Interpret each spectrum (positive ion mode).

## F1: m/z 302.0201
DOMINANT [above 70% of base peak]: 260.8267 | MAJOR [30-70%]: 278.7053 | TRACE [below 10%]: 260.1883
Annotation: Likely inorganic or metal-containing ion. Observed at 1197 s. CE 35.

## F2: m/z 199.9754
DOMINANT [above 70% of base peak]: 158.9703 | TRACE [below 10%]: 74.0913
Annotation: Likely inorganic or metal-containing ion. The spectrum may be mixed. Observed at 1197 s. CE 35.

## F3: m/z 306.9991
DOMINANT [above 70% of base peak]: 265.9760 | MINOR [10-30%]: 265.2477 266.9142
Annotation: Likely inorganic or metal-containing ion. Observed at 1198 s. CE 35.

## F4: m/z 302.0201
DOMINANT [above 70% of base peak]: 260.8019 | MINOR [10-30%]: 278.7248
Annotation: Likely inorganic or metal-containing ion. Observed at 1199 s. CE 35.

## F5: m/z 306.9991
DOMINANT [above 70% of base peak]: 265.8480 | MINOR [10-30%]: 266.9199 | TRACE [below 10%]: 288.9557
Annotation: Likely inorganic or metal-containing ion. Observed at 1201 s. CE 35.

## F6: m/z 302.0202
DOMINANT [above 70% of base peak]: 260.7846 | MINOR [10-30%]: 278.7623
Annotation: Likely inorganic or metal-containing ion. Observed at 1202 s. CE 35.

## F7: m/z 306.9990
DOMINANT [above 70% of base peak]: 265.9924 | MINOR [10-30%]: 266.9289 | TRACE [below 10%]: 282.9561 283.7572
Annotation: Likely inorganic or metal-containing ion. A better scan would help confirm this. Observed at 1204 s. CE 35.

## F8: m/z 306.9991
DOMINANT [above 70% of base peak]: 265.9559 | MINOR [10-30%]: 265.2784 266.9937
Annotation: Likely inorganic or metal-containing ion. A better scan would help confirm this. Observed at 1206 s. CE 35.

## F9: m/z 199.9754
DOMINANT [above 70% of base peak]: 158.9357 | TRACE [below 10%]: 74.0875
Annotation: Likely inorganic or metal-containing ion. The spectrum may be mixed. Observed at 1207 s. CE 35.

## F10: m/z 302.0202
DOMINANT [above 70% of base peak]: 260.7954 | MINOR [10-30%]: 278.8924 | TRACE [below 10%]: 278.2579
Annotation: Likely inorganic or metal-containing ion. Observed at 1207 s. CE 35.

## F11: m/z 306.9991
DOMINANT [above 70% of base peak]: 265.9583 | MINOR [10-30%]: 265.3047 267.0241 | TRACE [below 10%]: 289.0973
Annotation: Likely inorganic or metal-containing ion. A better scan would help confirm this. Observed at 1209 s. CE 35.

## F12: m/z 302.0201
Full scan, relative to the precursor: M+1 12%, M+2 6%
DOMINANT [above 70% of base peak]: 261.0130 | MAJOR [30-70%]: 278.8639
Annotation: Likely inorganic or metal-containing ion. A better scan would help confirm this. Observed at 1210 s. CE 35.

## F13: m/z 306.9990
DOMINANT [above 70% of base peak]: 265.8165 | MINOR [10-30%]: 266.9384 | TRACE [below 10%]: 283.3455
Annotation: Likely inorganic or metal-containing ion. A better scan would help confirm this. Observed at 1211 s. CE 35.

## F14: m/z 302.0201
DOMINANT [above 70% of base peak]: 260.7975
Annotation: Likely inorganic or metal-containing ion. Observed at 1212 s. CE 35.

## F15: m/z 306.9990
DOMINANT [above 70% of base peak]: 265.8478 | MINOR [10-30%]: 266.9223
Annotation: Likely inorganic or metal-containing ion. Observed at 1214 s. CE 35.

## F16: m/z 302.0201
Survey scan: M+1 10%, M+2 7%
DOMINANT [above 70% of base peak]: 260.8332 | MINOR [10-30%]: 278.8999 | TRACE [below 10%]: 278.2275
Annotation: Likely inorganic or metal-containing ion. Observed at 1215 s. CE 35.

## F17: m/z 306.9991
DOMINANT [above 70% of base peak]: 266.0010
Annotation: Likely inorganic or metal-containing ion. A better scan would help confirm this. Observed at 1217 s. CE 35.

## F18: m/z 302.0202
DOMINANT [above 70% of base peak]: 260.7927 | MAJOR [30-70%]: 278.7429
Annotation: Likely inorganic or metal-containing ion. Observed at 1218 s. CE 35.

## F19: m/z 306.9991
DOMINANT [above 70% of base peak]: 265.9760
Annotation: Likely inorganic or metal-containing ion. A better scan would help confirm this. Observed at 1219 s. CE 35.

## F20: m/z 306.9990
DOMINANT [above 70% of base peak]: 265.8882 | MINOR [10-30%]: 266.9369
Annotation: Likely inorganic or metal-containing ion. Observed at 1222 s. CE 35.

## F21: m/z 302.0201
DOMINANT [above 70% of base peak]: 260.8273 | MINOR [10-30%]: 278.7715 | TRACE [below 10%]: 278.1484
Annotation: Likely inorganic or metal-containing ion. Observed at 1223 s. CE 35.

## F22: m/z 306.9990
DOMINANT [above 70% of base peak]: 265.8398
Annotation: Likely inorganic or metal-containing ion. A better scan would help confirm this. Observed at 1225 s. CE 35.

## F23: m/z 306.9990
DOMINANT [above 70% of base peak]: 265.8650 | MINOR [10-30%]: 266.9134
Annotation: Likely inorganic or metal-containing ion. Observed at 1227 s. CE 35.

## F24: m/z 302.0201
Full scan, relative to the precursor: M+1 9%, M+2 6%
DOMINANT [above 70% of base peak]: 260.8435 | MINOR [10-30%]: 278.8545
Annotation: Likely inorganic or metal-containing ion. Observed at 1228 s. CE 35.

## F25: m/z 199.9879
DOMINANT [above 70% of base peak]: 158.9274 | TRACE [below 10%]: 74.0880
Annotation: Likely inorganic or metal-containing ion. The spectrum may be mixed. Observed at 1228 s. CE 35.

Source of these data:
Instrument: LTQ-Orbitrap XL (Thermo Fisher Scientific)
This injection: blank injection
Project: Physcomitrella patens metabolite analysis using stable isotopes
